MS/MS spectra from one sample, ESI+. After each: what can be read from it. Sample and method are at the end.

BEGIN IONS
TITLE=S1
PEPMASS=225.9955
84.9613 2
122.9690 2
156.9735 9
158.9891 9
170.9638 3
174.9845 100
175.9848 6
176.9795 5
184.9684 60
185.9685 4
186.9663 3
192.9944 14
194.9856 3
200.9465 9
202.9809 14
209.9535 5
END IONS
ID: Reads as inorganic or metal-containing ion. (p = 0.80). tR 49 s.

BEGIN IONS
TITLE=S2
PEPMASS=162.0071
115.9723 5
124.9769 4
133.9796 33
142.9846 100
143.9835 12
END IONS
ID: Reads as inorganic or metal-containing ion. (p = 0.80). tR 65 s.

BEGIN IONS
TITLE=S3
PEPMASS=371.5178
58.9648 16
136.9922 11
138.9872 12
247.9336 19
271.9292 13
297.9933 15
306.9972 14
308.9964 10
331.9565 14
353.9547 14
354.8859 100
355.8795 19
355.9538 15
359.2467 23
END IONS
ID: Reads as inorganic or metal-containing ion. A better scan would help confirm this. (p = 0.75). tR 63 s.

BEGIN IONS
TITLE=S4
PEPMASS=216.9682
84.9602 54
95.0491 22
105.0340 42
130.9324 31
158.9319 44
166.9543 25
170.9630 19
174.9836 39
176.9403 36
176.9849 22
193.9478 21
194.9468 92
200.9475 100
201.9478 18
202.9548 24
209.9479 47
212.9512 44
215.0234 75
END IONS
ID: Reads as inorganic or metal-containing ion. (p = 0.80). tR 47 s.

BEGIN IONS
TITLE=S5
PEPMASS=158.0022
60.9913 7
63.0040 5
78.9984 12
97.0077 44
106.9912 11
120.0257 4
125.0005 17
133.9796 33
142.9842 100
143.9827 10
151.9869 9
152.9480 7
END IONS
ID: Reads as inorganic or metal-containing ion. (p = 0.80). tR 60 s.

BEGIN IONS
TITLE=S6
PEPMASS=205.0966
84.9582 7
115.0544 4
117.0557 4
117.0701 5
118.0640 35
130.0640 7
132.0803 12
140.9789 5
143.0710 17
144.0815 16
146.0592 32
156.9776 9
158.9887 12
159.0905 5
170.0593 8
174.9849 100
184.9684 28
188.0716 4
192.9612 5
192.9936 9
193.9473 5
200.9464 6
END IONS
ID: The ion is C11H13N2O2+. Much of the strong signal is not assigned to this ion. tR 52 s.

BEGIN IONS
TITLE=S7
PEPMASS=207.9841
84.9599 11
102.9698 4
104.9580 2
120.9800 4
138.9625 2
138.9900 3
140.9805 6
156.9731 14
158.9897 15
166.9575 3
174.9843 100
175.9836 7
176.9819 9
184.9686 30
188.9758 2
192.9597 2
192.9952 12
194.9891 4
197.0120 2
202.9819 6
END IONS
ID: Reads as inorganic or metal-containing ion. (p = 0.80). tR 47 s.

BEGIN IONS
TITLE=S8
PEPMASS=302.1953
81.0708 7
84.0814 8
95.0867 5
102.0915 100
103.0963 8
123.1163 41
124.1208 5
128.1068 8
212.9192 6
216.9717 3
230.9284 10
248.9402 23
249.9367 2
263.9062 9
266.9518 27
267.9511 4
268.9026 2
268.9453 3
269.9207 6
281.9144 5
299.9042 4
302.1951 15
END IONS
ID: [M+H]+ of C15H27NO5; best candidate, uncertain: CC1(C)CC(OC(=O)CCC(=O)O)CC(C)(C)N1CCO. (p = 0.63). tR 50 s.
Chance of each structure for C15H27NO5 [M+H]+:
- CC1(C)CC(OC(=O)CCC(=O)O)CC(C)(C)N1CCO 0.63
- CCON1C(C)(C)CC(OC(=O)CCC(=O)O)CC1(C)C 0.05
- none of these 0.32
Annotated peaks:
- 81.0708: C6H9+
- 84.0814: C5H10N+
- 102.0915: C5H12NO+
- 123.1163: C9H15+
- 128.1068: C7H14NO+
- 302.1951: precursor

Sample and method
Species: Mus musculus
Mass spectrometer: impact
Preparation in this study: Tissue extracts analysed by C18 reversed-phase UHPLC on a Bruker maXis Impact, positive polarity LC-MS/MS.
Material: vagina
Treatment: GBS colonization
Method: C18 RP-UHPLC positive maXis Impact
Tags: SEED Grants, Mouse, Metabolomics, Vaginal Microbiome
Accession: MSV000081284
